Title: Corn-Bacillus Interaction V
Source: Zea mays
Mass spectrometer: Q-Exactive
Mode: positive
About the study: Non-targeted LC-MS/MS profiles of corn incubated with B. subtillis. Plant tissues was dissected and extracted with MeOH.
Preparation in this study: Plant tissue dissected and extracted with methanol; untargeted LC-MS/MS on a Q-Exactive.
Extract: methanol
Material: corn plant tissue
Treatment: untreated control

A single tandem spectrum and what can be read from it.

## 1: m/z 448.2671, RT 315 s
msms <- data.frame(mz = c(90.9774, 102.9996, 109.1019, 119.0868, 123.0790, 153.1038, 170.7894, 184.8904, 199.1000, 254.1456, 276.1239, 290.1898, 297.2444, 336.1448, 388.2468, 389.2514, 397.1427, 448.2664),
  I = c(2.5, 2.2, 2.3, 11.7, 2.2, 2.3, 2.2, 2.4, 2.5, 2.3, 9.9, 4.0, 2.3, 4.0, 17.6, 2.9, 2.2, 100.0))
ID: Losses from the precursor: C2H4O2 to 388.2468. Low-mass fragments fit 109.1019 C8H13+. Formula: undetermined. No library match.
